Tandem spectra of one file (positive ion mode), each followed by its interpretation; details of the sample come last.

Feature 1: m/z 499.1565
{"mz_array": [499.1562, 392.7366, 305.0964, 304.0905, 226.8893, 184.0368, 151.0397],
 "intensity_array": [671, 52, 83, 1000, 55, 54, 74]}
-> Ion formula probably C24H28NaO10+. This scan alone may not settle the call. Retention 2.8 min.
Peak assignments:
  499.1562 C24H28NaO10+ precursor
  304.0905 C14H17NaO6+•
  151.0397 C8H7O3+

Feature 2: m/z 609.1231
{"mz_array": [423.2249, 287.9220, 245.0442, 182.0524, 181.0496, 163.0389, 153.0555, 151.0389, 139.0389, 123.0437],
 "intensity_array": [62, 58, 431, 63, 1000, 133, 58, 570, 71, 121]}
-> Ion formula probably C30H25O14+. Retention 2.5 min.
Peak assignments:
  245.0442 C13H9O5+
  181.0496 C9H9O4+
  163.0389 C9H7O3+
  153.0555 C8H9O3+
  151.0389 C8H7O3+
  139.0389 C7H7O3+
  123.0437 C7H7O2+

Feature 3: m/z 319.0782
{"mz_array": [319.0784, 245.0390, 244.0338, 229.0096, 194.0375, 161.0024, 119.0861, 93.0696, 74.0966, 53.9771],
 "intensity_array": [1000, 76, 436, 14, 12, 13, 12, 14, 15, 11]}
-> Candidate ion formulas, none certain: C17H13F2O4+ (score 0.37, explains 82%). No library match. Retention 2.6 min.

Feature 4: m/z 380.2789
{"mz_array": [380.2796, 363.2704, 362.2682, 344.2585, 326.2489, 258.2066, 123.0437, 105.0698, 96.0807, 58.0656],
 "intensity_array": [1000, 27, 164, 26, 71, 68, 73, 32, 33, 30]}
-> Ion C22H38NO4+, likely [M+H]+ of C22H37NO4; structure open. Retention 2.8 min.
Peak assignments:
  380.2796 C22H38NO4+ precursor
  362.2682 C22H36NO3+ (loss of H2O)
  344.2585 C22H34NO2+ (loss of 2 H2O)
  326.2489 C22H32NO+ (loss of 3 H2O)
  258.2066 C14H28NO3+
  123.0437 C7H7O2+
  105.0698 C8H9+
  96.0807 C6H10N+
  58.0656 C3H8N+

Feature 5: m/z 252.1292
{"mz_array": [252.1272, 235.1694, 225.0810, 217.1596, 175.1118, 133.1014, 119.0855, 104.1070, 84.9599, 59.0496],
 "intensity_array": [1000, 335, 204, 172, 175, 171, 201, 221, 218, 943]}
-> No confident formula. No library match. Retention 2.5 min.

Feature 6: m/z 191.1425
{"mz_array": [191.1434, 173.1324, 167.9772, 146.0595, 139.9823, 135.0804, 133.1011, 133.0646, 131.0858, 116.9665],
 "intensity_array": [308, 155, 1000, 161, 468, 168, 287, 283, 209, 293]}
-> Ion formula C13H19O+; adduct and structure open. Retention 2.5 min.

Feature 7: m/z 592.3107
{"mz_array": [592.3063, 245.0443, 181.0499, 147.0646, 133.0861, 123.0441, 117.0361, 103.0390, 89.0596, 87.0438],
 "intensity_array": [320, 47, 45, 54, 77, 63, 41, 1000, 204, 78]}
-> Low-mass fragments fit 103.0390 C4H7O3+, 89.0596 C4H9O2+, 87.0438 C4H7O2+. Possible markers: 89.0596 (polyethylene glycol unit). Candidate ion formulas, none certain: C31H46NO10+ (score 0.38, explains 77%). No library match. Retention 2.5 min.

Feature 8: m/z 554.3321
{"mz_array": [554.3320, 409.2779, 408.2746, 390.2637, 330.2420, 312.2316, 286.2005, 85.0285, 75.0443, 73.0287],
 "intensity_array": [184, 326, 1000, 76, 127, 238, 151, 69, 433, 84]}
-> Ion C29H48NO9+, likely [M+H]+ of C29H47NO9; structure open. Retention 2.6 min.
Peak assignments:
  554.3320 C29H48NO9+ precursor
  408.2746 C23H38NO5+
  390.2637 C23H36NO4+
  330.2420 C21H32NO2+
  312.2316 C21H30NO+
  286.2005 C15H28NO4+
  85.0285 C4H5O2+
  75.0443 C3H7O2+
  73.0287 C3H5O2+

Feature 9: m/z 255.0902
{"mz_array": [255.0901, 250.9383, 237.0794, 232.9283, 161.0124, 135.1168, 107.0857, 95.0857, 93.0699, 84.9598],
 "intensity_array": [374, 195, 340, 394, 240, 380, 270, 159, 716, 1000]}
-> Neutral losses: H2O to 237.0794. Low-mass fragments fit 135.1168 C10H15+, 107.0857 C8H11+, 95.0857 C7H11+, 93.0699 C7H9+. No confident formula. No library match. Retention 2.5 min.

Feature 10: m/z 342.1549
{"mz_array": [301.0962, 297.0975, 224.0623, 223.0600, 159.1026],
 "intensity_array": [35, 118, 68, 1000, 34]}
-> Neutral losses: C2H7N to 297.0975. Candidate ion formulas, none certain: C16H24NO7+ (score 0.57, explains 77%). Assuming C16H24NO7+: assigned ions: 297.0975 C14H17O7+, 223.0600 C11H11O5+. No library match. Retention 2.6 min.

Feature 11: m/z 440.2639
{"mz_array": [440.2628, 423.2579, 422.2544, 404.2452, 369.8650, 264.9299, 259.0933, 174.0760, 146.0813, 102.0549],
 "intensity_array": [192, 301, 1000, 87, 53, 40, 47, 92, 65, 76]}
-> Neutral losses: H2O to 422.2544. Low-mass fragments fit 146.0813 C6H12NO3+, 102.0549 C4H8NO2+. No confident formula. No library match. Retention 2.6 min.

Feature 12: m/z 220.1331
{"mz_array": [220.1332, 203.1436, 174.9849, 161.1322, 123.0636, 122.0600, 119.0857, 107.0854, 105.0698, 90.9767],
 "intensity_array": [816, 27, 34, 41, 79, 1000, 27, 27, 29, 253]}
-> Ion C13H18NO2+, likely [M+H]+ of C13H17NO2; structure open. Retention 2.8 min.
Peak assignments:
  220.1332 C13H18NO2+ precursor
  161.1322 C12H17+ (loss of CHNO2)
  122.0600 C7H8NO+ (loss of C6H10O)

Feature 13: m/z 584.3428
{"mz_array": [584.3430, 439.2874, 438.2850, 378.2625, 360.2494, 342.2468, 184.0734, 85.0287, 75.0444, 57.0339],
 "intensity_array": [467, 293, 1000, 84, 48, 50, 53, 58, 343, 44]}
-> Neutral losses: C6H10O4 to 438.2850. Low-mass fragments fit 85.0287 C4H5O2+, 75.0444 C3H7O2+. No confident formula. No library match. Retention 2.5 min.

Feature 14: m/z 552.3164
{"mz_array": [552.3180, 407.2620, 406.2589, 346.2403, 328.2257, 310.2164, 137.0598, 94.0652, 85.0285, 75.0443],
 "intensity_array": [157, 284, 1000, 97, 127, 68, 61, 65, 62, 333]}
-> Ion formula probably C29H46NO9+. Retention 2.8 min.
Peak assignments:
  552.3180 C29H46NO9+ precursor
  406.2589 C23H36NO5+
  328.2257 C21H30NO2+
  310.2164 C21H28NO+
  137.0598 C8H9O2+
  94.0652 C6H8N+
  85.0285 C4H5O2+
  75.0443 C3H7O2+

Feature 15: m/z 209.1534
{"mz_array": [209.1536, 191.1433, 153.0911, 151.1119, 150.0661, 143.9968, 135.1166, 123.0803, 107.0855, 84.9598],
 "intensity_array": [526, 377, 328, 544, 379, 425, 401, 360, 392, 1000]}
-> Ion C13H21O2+, likely [M+H]+ of C13H20O2; structure open. Retention 2.5 min.
Peak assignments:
  209.1536 C13H21O2+ precursor
  191.1433 C13H19O+ (loss of H2O)
  153.0911 C9H13O2+ (loss of C4H8)
  151.1119 C10H15O+ (loss of C3H6O)
  135.1166 C10H15+ (loss of C3H6O2)
  123.0803 C8H11O+ (loss of C5H10O)
  107.0855 C8H11+
Chance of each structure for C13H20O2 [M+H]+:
  CC(=O)C=CC12OC1(C)CCCC2(C)C, p=10%
  CC(=O)C=CC1C(C)=CC(O)CC1(C)C, p=6%
  other, p=84%

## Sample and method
Sample origin: Mus musculus
Instrument: Q Exactive
Study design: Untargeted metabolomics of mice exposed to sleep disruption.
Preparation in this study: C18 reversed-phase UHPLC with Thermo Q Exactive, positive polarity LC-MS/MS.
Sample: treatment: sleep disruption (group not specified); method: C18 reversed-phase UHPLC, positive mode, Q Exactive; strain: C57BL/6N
Study: ONR MouseStudy
Keywords: Sleep disruption
